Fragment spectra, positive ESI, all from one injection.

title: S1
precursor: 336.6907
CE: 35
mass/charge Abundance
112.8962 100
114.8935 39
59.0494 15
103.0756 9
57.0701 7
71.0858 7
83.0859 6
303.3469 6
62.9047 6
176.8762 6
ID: Likely inorganic or metal-containing ion. Retention time: 20.6 min.

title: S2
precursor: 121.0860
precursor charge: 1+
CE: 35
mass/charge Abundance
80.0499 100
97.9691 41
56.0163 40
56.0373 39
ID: C5H13O3+; most likely C5H12O3 as [M+H]+. No structure assigned. Some main peaks are unassigned, so the spectrum may be mixed. Retention time: 20.6 min.

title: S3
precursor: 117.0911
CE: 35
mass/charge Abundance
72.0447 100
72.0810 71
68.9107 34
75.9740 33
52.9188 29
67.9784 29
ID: C6H13O2+; most likely C6H12O2 as [M+H]+. No structure assigned. Some main peaks are unassigned, so the spectrum may be mixed. Retention time: 20.6 min.

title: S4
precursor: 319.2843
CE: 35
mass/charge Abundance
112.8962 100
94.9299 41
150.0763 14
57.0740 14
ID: Best ion formula, uncertain: C18H39O4+. This ion alone may not settle the call. Some main peaks are unassigned, so the spectrum may be mixed. The spectrum may be mixed. Retention time: 20.6 min.

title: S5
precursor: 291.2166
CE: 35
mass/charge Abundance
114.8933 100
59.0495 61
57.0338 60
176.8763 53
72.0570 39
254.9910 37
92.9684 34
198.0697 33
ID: Best ion formula, uncertain: C15H31O5+. Some main peaks are unassigned, so the spectrum may be mixed. Retention time: 20.6 min.

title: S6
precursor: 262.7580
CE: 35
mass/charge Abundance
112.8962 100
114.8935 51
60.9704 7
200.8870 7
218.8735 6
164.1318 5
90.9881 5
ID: Likely inorganic or metal-containing ion. The spectrum may be mixed. Retention time: 20.6 min.

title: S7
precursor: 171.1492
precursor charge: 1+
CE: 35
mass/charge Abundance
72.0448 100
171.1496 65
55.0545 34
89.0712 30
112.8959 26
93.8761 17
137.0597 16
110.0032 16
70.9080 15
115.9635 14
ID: Tentatively 3-Cyclohexyl-1,1-dimethylurea, CN(C)C(=O)NC1CCCCC1 (C9H18N2O, [M+H]+). A better scan would help confirm this. Retention time: 20.6 min.
Annotated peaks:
  m/z 55.0545 C4H7+
  m/z 72.0448 C3H6NO+
  m/z 89.0712 C3H9N2O+
  m/z 171.1496 precursor
Candidates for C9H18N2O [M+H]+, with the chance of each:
  3-Cyclohexyl-1,1-dimethylurea, CN(C)C(=O)NC1CCCCC1 (56%)
  N,N,4,4,6-pentamethyl-5,6-dihydro-1,3-oxazin-2-amine, CC1CC(C)(C)N=C(N(C)C)O1 (4%)
  not listed (40%)

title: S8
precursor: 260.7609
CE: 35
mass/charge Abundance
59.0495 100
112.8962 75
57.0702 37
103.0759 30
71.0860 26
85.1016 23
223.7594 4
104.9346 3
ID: Unknown. The spectrum may be mixed. Retention time: 20.6 min.

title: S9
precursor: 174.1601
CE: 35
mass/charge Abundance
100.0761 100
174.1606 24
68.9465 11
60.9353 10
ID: C8H20N3O+; most likely C8H19N3O as [M+H]+. No structure assigned. Likely class: Carboxylic acids and derivatives. Retention time: 20.6 min.
Annotated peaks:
  m/z 100.0761 C5H10NO+
  m/z 174.1606 precursor

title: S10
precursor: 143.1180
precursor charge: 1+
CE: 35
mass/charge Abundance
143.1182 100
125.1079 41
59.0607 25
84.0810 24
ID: C7H15N2O+; most likely C7H14N2O as [M+H]+. No structure assigned. Retention time: 20.6 min.
Annotated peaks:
  m/z 59.0607 C2H7N2+
  m/z 84.0810 C5H10N+
  m/z 125.1079 C7H13N2+
  m/z 143.1182 precursor

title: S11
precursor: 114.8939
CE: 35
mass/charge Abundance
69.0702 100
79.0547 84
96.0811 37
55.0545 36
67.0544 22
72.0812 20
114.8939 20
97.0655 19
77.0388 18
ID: Unassigned. Retention time: 20.6 min.

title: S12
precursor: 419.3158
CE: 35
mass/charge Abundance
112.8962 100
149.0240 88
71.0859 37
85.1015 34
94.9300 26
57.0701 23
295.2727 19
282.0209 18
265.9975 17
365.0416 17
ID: Best ion formula, uncertain: C26H43O4+. A better scan would help confirm this. Some main peaks are unassigned, so the spectrum may be mixed. Retention time: 20.6 min.

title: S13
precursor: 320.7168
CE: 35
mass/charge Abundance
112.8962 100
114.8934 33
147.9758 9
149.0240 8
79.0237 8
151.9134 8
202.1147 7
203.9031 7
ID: Likely inorganic or metal-containing ion. A better scan would help confirm this. Retention time: 20.6 min.

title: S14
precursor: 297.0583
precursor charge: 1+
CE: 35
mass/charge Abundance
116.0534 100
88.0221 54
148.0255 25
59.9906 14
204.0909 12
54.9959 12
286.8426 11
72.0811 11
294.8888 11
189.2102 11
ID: Best ion formula, uncertain: C9H17N2O5S2+. Retention time: 20.7 min.
Annotated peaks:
  m/z 59.9906 CH2NS+
  m/z 72.0811 C4H10N+
  m/z 88.0221 C3H6NS+
  m/z 116.0534 C5H10NS+

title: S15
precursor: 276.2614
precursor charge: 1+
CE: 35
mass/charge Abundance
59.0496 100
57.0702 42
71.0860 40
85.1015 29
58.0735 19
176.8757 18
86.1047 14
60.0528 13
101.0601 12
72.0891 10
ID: C16H35O3+; most likely C16H34O3 as [M+H]+. No structure assigned. The selected precursor is its M+1 isotope peak. Retention time: 20.7 min.

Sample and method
Source: Vibrio cholerae
Instrument: Thermo Fusion Orbitrap
Sample: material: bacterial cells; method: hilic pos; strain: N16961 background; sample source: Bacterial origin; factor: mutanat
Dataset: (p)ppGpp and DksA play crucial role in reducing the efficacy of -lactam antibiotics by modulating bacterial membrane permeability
